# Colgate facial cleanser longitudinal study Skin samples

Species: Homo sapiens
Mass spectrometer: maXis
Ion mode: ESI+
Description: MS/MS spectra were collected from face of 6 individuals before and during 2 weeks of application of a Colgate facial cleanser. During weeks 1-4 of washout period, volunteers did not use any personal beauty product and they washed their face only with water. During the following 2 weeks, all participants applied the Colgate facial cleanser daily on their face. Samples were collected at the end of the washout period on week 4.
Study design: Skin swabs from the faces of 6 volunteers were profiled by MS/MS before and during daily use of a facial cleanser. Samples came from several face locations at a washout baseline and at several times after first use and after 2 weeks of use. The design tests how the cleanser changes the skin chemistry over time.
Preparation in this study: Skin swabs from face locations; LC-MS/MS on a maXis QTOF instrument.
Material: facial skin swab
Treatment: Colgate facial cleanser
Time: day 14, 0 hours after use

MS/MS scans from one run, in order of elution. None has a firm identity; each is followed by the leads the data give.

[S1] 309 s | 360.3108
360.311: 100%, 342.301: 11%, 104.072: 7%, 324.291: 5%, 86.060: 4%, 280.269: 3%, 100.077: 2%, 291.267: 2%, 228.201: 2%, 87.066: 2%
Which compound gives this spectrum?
Tentative composition C20H42NO4+.

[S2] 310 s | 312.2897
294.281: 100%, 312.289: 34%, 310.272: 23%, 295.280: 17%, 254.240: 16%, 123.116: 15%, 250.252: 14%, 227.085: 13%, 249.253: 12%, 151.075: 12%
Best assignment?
Ion formula C19H38NO2+; adduct and structure open.

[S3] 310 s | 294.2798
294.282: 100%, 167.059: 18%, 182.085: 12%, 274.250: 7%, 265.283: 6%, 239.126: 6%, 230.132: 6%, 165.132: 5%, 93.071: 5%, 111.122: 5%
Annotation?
Small ions: 93.071 C7H9+. No formula scored well. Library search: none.

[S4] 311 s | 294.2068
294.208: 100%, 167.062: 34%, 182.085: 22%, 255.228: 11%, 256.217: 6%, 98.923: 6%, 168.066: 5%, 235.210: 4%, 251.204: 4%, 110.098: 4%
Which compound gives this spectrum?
Tentative composition C17H28NO3+. This scan alone may not settle the call.

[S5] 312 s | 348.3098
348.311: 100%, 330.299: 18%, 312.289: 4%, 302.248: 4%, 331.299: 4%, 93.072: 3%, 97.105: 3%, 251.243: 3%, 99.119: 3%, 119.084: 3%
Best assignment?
Tentative composition C19H42NO4+.

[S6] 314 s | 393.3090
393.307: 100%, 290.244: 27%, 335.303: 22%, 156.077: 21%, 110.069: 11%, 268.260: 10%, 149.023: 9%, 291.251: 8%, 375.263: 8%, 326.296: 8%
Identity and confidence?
[M+Na]+ of C21H42N2O3; a weak lead is Myristamidopropyl betaine, CCCCCCCCCCCCCC(=O)NCCC[N+](C)(C)CC(=O)[O-] or something close to it. (p = 0.58).
Peak formulas, by exact mass: 393.307 C21H42N2NaO3+ (precursor); 290.244 C17H33NNaO+
Possible structures for C21H42N2O3 [M+Na]+ (probability): Myristamidopropyl betaine, CCCCCCCCCCCCCC(=O)NCCC[N+](C)(C)CC(=O)[O-] 0.43; not listed 0.57

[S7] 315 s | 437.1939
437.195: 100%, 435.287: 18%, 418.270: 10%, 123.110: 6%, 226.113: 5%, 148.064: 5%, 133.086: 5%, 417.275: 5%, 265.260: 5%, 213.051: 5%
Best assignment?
Tentative composition C24H30NaO6+. This scan alone may not settle the call.

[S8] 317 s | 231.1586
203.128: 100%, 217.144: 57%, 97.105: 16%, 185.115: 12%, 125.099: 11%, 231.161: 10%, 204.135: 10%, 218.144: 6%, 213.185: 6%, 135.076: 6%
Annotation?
Tentative composition C12H23O4+. This scan alone may not settle the call. (p = 0.70).
Peak formulas, by exact mass: 231.161 C12H23O4+ (precursor); 217.144 C11H21O4+; 203.128 C10H19O4+
Possible structures for C12H22O4 [M+H]+ (probability): 9-O-ethyl 1-O-methyl nonanedioate, CCOC(=O)CCCCCCCC(=O)OC 0.13; ethyl 5-acetyloxyoctanoate, CCCC(CCCC(=O)OCC)OC(C)=O 0.04; not listed 0.83

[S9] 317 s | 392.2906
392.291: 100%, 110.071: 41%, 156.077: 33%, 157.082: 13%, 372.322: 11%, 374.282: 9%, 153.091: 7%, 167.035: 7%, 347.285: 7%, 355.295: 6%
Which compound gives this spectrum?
[M+H]+ of C22H37N3O3; a weak lead is His-C16:1, CCCCCCC=CCCCCCCCC(=O)NC(Cc1ncc[nH]1)C(=O)O or something close to it. (p = 0.59).
Peak formulas, by exact mass: 392.291 C22H38N3O3+ (precursor); 374.282 C22H36N3O2+; 156.077 C6H10N3O2+; 153.091 C9H13O2+; 110.071 C5H8N3+

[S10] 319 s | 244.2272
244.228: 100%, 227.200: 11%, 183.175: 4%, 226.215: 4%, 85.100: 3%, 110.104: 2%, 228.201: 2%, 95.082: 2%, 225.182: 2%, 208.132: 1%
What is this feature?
[M+H]+ of C14H29NO2; a weak lead is N-lauroylethanolamine, CCCCCCCCCCCC(=O)NCCO or something close to it. This scan alone may not settle the call. (p = 0.50).
Peak formulas, by exact mass: 244.228 C14H30NO2+ (precursor); 227.200 C14H27O2+; 226.215 C14H28NO+; 183.175 C12H23O+
Possible structures for C14H29NO2 [M+H]+ (probability): N-lauroylethanolamine, CCCCCCCCCCCC(=O)NCCO 0.50; methyl 13-aminotridecanoate, COC(=O)CCCCCCCCCCCCN 0.03; not listed 0.47

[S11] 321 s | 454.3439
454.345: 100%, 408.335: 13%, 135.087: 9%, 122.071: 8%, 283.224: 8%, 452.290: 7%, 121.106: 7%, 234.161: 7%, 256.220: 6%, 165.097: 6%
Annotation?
No formula scored well. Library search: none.

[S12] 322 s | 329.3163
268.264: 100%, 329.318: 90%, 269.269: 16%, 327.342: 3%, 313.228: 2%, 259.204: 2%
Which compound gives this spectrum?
Ion C19H41N2O2+, likely [M+H]+ of C19H40N2O2; structure open. This scan alone may not settle the call. (p = 0.90).
Peak formulas, by exact mass: 329.318 C19H41N2O2+ (precursor); 268.264 C17H34NO+
Possible structures for C19H40N2O2 [M+H]+ (probability): N,N-dimethyl-3-(tetradecanoylamino)propan-1-amine oxide, CCCCCCCCCCCCCC(=O)NCCC[N+](C)(C)[O-] 0.42; not listed 0.58

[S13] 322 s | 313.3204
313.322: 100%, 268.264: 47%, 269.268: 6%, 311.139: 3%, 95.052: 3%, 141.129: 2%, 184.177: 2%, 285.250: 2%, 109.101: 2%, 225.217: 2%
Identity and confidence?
Ion C19H41N2O+, likely [M+H]+ of C19H40N2O; structure open. This scan alone may not settle the call. (p = 0.78).
Peak formulas, by exact mass: 313.322 C19H41N2O+ (precursor); 268.264 C17H34NO+
Possible structures for C19H40N2O [M+H]+ (probability): N-[3-(dimethylamino)propyl]tetradecanamide, CCCCCCCCCCCCCC(=O)NCCCN(C)C 0.10; not listed 0.90

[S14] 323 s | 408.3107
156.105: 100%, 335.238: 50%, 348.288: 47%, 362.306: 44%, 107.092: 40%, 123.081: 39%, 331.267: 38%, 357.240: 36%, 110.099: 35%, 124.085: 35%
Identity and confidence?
Tentative composition C24H42NO4+.

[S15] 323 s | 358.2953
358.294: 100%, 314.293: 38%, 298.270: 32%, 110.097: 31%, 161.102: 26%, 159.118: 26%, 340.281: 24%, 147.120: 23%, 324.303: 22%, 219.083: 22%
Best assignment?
Tentative composition C20H40NO4+. This scan alone may not settle the call. Much of the strong signal is not assigned to this ion.
